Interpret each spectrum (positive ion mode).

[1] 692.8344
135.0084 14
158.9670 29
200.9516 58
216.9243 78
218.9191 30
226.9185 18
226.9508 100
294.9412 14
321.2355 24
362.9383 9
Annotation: Likely inorganic or metal-containing ion. It comes off at 12.1 min.

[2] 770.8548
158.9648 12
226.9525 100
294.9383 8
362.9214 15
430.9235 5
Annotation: Probably not a sample metabolite as such: salt cluster ion, C11H7O18F6Na10+. It comes off at 11.9 min.

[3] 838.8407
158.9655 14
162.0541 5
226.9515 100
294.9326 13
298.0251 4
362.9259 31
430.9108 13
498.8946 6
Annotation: Probably not a sample metabolite as such: salt cluster ion, C12H8O20F6Na11+. It comes off at 11.3 min.

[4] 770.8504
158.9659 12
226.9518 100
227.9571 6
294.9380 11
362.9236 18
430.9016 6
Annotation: Probably not a sample metabolite as such: salt cluster ion, C11H7O18F6Na10+. It comes off at 11.3 min.

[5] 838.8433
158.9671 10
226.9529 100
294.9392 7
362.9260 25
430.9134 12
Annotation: Probably not a sample metabolite as such: salt cluster ion, C12H8O20F6Na11+. It comes off at 10.8 min.

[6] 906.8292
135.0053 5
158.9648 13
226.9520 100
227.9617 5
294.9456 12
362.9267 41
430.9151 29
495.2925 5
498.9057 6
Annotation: Probably not a sample metabolite as such: salt cluster ion, C13H13O26Na14+. It comes off at 11.1 min.

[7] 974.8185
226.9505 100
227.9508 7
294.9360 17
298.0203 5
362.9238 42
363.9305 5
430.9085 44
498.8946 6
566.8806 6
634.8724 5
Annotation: Probably not a sample metabolite as such: salt cluster ion, C14H14O28Na15+. It comes off at 11.5 min.

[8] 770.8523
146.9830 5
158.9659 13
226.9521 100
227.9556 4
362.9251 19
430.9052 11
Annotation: Probably not a sample metabolite as such: salt cluster ion, C11H7O18F6Na10+. It comes off at 12.3 min.

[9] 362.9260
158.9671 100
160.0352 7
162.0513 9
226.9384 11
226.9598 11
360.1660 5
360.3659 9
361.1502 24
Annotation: Probably not a sample metabolite as such: salt cluster ion, C5HO6F6Na4+. It comes off at 11.3 min.

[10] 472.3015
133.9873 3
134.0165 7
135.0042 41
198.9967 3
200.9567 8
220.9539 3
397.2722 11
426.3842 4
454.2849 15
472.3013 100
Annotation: Losses from the precursor: C2H5NO2 to 397.2722. The ion is C26H43NNaO5+. A better scan would help confirm this. It comes off at 11.5 min.

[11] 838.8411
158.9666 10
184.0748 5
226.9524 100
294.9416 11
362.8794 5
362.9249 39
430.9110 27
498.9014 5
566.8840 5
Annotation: Probably not a sample metabolite as such: salt cluster ion, C12H8O20F6Na11+. It comes off at 12.3 min.

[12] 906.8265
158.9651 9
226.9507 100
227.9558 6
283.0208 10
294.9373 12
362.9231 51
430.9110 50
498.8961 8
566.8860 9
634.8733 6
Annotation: Probably not a sample metabolite as such: salt cluster ion, C13H13O26Na14+. It comes off at 12.2 min.

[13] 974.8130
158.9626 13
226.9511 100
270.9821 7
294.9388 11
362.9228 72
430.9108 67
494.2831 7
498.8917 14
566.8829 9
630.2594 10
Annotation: Probably not a sample metabolite as such: salt cluster ion, C14H14O28Na15+. It comes off at 10.9 min.

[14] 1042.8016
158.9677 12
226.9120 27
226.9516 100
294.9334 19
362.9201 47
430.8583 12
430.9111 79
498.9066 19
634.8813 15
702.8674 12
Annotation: Tentative composition C64H109NNaO8+. This ion alone may not settle the call. Much of the strong signal is not assigned to this ion. It comes off at 10.6 min.

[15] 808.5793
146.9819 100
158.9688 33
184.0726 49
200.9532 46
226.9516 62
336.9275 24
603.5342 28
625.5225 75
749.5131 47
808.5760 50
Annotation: Losses from the precursor: C3H9N to 749.5131. Tentative composition C44H84NNaO8P+. Likely class: Glycerophospholipids. It comes off at 12.2 min.

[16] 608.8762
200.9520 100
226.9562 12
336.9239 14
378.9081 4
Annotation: Likely inorganic or metal-containing ion. It comes off at 12.2 min.

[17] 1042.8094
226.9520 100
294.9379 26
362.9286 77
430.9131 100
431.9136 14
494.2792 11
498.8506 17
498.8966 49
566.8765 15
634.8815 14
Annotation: Probably not a sample metabolite as such: salt cluster ion, C15H13O28F3Na15+. It comes off at 11.8 min.

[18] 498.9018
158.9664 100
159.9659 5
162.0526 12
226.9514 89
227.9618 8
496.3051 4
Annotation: Likely inorganic or metal-containing ion. It comes off at 11.4 min.

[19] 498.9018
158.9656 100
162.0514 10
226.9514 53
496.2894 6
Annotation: Likely inorganic or metal-containing ion. It comes off at 11.9 min.

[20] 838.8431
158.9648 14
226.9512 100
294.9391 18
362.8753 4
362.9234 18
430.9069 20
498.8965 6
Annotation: Probably not a sample metabolite as such: salt cluster ion, C12H8O20F6Na11+. It comes off at 11.9 min.

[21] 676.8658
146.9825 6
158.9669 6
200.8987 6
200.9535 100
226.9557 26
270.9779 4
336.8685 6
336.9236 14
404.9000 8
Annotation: Likely inorganic or metal-containing ion. It comes off at 12.3 min.

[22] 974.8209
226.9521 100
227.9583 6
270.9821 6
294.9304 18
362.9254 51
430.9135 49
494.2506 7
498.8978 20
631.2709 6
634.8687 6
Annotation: Probably not a sample metabolite as such: salt cluster ion, C14H14O28Na15+. It comes off at 12.0 min.

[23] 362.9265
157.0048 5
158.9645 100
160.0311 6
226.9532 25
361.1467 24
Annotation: Probably not a sample metabolite as such: salt cluster ion, C5HO6F6Na4+. It comes off at 11.8 min.

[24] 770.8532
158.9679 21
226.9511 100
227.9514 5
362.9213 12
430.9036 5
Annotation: Probably not a sample metabolite as such: salt cluster ion, C11H7O18F6Na10+. It comes off at 10.8 min.

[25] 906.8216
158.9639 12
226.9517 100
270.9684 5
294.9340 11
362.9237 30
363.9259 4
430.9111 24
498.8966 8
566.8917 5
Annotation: Probably not a sample metabolite as such: salt cluster ion, C13H13O26Na14+. It comes off at 11.6 min.

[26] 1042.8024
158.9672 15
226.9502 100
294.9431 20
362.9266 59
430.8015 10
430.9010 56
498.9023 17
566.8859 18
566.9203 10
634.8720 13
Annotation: Tentative composition C64H109NNaO8+. This ion alone may not settle the call. Much of the strong signal is not assigned to this ion. It comes off at 11.2 min.

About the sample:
Source given for the study: animalia
MS platform: maXis
Preparation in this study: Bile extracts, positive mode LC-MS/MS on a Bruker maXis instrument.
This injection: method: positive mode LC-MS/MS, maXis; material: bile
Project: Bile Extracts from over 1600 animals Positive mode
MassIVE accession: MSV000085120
